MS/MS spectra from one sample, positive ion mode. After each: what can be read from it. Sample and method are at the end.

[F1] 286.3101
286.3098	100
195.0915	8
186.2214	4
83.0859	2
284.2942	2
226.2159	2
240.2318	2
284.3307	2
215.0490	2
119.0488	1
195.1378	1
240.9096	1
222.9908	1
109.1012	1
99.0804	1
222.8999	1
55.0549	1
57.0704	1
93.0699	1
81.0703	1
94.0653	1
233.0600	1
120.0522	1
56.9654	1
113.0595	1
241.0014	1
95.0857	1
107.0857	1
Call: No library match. No formula scored well. Small ions: 83.0859 C6H11+, 81.0703 C6H9+, 57.0704 C4H9+. RT = 38.4 min

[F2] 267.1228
121.0648	100	C8H9O+ (C6H10O4 lost)
119.0492	80	C8H7O+ (C6H12O4 lost)
195.0913	76
69.0341	68	C4H5O+ (C10H14O4 lost)
220.1774	57
220.9052	38
101.9500	35
93.0702	34	C7H9+ (C7H10O5 lost)
202.8947	32
83.0495	29	C5H7O+ (C9H12O4 lost)
160.9867	25
195.1374	22	C12H19O2+ (C2O3 lost)
142.9762	21
57.0341	19	C3H5O+
85.0289	19	C4H5O2+ (C10H14O3 lost)
225.1957	17
267.1263	16
129.0544	16	C6H9O3+ (C8H10O2 lost)
111.0442	15	C6H7O2+ (C8H12O3 lost)
61.0290	14	C2H5O2+
196.0947	13
105.0702	12	C8H9+ (C6H10O5 lost)
91.0394	12	C3H7O3+ (C11H12O2 lost)
106.0654	11
219.1744	11
221.1810	10
57.0706	10	C4H9+
81.0339	9	C5H5O+ (C9H14O4 lost)
Call: C14H19O5+; most likely C14H18O5 as [M+H]+. No structure assigned. RT = 38.4 min

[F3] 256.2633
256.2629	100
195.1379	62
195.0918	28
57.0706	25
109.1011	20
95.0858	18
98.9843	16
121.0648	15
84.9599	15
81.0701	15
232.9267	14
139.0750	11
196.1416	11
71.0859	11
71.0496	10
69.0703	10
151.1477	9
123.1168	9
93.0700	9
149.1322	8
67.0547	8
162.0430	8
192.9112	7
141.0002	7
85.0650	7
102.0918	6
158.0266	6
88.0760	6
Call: Ion formula probably C16H34NO+. Another ion of the same compound would help confirm this. RT = 38.4 min

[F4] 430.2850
219.1739	100	C15H23O+
212.1178	69	C13H14N3+
220.1773	16
213.1212	10
430.2840	4	precursor
Call: Ion formula probably C28H36N3O+. RT = 38.5 min.
Chance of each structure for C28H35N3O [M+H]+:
- CC(C)(C)c1cc(CNC(=Nc2ccccc2)Nc2ccccc2)cc(C(C)(C)C)c1O (in silico) 0.13
- none of these 0.87

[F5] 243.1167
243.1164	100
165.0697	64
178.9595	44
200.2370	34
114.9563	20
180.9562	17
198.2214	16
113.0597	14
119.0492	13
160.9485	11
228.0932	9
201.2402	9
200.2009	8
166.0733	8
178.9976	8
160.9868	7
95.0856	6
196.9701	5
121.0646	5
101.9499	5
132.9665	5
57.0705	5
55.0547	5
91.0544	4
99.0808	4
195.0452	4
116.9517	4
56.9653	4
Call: Ion formula probably C19H15+. This spectrum alone may not be enough to confirm it. Much of the strong signal is not assigned to this ion. RT = 38.5 min

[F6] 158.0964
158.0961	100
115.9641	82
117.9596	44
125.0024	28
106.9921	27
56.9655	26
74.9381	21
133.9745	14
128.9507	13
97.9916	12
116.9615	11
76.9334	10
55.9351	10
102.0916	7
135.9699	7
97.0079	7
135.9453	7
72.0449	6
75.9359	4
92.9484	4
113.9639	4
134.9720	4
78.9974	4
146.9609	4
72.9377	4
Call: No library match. No formula scored well. RT = 38.5 min

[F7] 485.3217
116.1070	100	C6H14NO+
100.1124	24	C6H14N+
123.1168	17	C9H15+
76.0763	7	C3H10NO+
295.1143	7
117.1105	6
142.1226	5	C8H16NO+
299.1107	5
84.0812	4	C5H10N+
81.0703	4	C6H9+
Call: Ion formula probably C25H45N2O7+. RT = 38.5 min

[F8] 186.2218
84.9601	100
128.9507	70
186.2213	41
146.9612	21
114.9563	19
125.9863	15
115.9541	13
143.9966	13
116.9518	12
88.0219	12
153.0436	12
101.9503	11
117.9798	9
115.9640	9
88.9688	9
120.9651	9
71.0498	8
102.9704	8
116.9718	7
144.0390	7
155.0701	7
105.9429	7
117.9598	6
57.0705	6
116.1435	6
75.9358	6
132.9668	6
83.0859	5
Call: Reads as inorganic or metal-containing ion. RT = 38.5 min

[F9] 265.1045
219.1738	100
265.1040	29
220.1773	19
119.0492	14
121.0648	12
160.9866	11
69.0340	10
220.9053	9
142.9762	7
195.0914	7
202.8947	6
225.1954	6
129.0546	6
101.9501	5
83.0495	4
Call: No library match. No formula scored well. Small ions: 129.0546 C6H9O3+, 121.0648 C8H9O+, 69.0340 C4H5O+. RT = 38.5 min

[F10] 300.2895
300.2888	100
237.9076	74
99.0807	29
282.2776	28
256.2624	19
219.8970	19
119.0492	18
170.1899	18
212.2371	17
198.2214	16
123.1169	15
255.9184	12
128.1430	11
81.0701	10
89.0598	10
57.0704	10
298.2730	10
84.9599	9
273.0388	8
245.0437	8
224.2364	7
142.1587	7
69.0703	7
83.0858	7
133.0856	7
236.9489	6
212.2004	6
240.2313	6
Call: C18H38NO2+; most likely C18H37NO2 as [M+H]+. No structure assigned. RT = 38.5 min

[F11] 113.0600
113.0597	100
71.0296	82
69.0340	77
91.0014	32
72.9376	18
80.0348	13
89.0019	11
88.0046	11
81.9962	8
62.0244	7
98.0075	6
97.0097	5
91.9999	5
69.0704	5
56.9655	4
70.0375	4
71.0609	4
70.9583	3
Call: Ion formula probably C6H9O2+. Possibly formed in the source. RT = 38.5 min

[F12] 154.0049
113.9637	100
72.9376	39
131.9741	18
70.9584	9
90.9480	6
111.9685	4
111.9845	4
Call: Reads as inorganic or metal-containing ion. RT = 38.5 min

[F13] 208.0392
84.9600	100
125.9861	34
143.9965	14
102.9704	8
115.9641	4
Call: Reads as calcium adduct ion (CaC7H10N3O2+). RT = 38.5 min

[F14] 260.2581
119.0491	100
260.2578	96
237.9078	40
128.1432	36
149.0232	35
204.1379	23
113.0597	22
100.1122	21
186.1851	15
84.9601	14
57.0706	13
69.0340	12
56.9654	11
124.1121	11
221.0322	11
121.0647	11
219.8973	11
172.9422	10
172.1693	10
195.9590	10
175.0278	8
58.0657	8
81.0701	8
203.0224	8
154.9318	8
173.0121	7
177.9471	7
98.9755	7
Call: Composition C15H34NO2+; not identified further. RT = 38.5 min

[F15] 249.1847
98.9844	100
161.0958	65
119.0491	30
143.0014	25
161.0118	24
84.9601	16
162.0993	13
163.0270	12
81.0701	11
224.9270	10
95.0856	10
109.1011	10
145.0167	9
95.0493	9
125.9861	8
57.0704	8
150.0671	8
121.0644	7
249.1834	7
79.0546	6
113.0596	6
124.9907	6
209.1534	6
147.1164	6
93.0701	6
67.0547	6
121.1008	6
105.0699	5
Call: C16H25O2+; most likely C16H24O2 as [M+H]+. No structure assigned. Much of the strong signal is not assigned to this ion. RT = 38.6 min

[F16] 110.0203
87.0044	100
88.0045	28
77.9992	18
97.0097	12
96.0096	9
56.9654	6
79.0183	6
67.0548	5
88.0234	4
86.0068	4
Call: Reads as magnesium adduct ion (MgC2H4N3O+). RT = 38.6 min

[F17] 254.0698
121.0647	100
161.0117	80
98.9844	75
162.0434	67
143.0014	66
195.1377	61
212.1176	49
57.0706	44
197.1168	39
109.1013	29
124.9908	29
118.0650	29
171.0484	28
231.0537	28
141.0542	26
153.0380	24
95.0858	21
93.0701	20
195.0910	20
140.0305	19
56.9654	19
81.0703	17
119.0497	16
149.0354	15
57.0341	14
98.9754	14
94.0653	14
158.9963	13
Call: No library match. No formula scored well. Small ions: 121.0647 C8H9O+, 118.0650 C8H8N+, 109.1013 C8H13+, 95.0858 C7H11+, 94.0653 C6H8N+, 93.0701 C7H9+, 81.0703 C6H9+. RT = 38.6 min

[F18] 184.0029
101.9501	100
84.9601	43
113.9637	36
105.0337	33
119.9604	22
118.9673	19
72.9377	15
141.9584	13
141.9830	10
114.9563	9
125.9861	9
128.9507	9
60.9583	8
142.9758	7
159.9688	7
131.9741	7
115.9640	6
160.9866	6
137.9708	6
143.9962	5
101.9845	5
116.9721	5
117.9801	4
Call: Reads as inorganic or metal-containing ion. RT = 38.6 min

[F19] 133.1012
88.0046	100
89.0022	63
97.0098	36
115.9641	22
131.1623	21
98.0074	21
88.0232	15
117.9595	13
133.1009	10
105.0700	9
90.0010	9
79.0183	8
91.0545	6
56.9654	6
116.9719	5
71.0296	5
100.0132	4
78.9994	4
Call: Ion formula probably C10H13+. Possibly formed in the source. Much of the strong signal is not assigned to this ion. RT = 38.6 min

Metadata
Organism: Nelumbo nucifera
Instrument: Q Exactive
Study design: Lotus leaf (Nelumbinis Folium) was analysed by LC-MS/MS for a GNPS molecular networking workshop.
Sample: material: leaf; method: Q Exactive
Study: Workshop molecular network
MassIVE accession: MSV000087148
